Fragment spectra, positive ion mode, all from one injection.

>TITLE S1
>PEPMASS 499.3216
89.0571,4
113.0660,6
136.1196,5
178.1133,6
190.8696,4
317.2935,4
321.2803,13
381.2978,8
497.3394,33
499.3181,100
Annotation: Unknown. Retention 7.4 min.

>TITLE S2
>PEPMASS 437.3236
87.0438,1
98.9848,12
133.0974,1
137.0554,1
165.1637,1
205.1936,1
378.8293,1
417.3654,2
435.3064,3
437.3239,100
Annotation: Tentative composition C24H46NaO5+. This ion alone may not settle the call. Retention 7.7 min.
Peak assignments: 87.0438 C4H7O2+; 165.1637 C12H21+; 205.1936 C15H25+; 437.3239 C24H46NaO5+ precursor

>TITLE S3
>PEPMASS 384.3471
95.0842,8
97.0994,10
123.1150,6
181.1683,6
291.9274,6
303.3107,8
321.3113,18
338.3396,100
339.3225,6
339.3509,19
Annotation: Ion C23H46NO3+, likely [M+H]+ of C23H45NO3; structure open. Retention 7.7 min.
Peak assignments: 338.3396 C22H44NO+ (loss of CH2O2)

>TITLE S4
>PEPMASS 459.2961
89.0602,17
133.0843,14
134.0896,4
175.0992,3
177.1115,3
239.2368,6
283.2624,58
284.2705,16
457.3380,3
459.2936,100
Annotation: Losses from the precursor: C6H8O6 to 283.2624. By mass alone: 89.0602 C4H9O2+. Retention 7.4 min.

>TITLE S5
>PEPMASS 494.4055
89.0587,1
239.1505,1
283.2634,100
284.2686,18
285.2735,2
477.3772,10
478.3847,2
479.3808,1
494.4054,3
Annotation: Composition C26H56NO7+; not identified further. Some main peaks are unassigned, so the spectrum may be mixed. Retention 7.6 min.

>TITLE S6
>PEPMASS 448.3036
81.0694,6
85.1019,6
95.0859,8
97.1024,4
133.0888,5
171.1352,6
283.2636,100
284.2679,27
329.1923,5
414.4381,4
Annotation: Composition C26H42NO5+; not identified further. This scan alone may not settle the call. Retention 7.4 min.
Peak assignments: 81.0694 C6H9+; 85.1019 C6H13+; 95.0859 C7H11+; 283.2636 C18H35O2+ (loss of C8H7NO3)

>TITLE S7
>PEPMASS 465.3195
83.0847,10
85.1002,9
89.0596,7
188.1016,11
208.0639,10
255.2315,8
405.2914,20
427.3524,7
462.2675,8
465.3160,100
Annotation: By mass alone: 89.0596 C4H9O2+, 85.1002 C6H13+, 83.0847 C6H11+. Retention 7.7 min.

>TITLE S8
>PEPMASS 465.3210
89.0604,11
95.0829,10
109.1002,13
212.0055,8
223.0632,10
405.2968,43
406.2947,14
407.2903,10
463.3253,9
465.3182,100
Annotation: Tentative composition C27H45O6+. Retention 7.7 min.

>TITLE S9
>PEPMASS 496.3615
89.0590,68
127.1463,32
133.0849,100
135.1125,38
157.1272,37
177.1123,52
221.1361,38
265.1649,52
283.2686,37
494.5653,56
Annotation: Tentative composition C28H50NO6+. This scan alone may not settle the call. Retention 7.6 min.

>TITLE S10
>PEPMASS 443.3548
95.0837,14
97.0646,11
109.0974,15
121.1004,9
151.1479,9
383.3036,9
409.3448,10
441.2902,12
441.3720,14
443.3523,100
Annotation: Tentative composition C29H47O3+. This scan alone may not settle the call. Retention 7.8 min.

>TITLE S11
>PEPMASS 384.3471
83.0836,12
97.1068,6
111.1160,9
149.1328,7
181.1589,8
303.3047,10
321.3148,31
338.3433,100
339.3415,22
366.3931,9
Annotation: Composition C23H46NO3+; not identified further. Retention 7.7 min.

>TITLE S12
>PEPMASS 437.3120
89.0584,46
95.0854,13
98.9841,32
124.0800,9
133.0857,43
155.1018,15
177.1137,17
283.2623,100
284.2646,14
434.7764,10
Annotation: Tentative composition C22H45O8+. This scan alone may not settle the call. Retention 7.4 min.
Peak assignments: 95.0854 C7H11+; 283.2623 C18H35O2+ (loss of C4H10O6)

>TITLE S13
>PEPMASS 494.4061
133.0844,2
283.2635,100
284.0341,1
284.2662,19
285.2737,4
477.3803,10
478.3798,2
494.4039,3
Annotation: Composition C26H56NO7+; not identified further. Some main peaks are unassigned, so the spectrum may be mixed. Retention 7.6 min.

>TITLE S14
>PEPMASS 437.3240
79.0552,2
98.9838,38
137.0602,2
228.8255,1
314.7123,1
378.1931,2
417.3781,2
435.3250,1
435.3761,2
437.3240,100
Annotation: Tentative composition C24H46NaO5+. This ion alone may not settle the call. Retention 7.7 min.
Peak assignments: 137.0602 C8H9O2+; 437.3240 C24H46NaO5+ precursor

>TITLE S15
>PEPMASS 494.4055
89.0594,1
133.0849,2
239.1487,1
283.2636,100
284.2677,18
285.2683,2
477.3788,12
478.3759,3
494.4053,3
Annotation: Composition C26H56NO7+; not identified further. Some main peaks are unassigned, so the spectrum may be mixed. Retention 7.6 min.

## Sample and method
Organism or sample type: Homo sapiens
Instrument: maXis impact HD
Preparation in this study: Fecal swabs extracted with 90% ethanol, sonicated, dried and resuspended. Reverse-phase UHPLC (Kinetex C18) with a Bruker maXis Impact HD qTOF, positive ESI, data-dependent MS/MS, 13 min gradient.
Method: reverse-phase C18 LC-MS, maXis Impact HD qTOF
Material: stool (fecal swab)
Extract: 90% ethanol-water
Title: American Gut Phase 1 - Metabolomics
MassIVE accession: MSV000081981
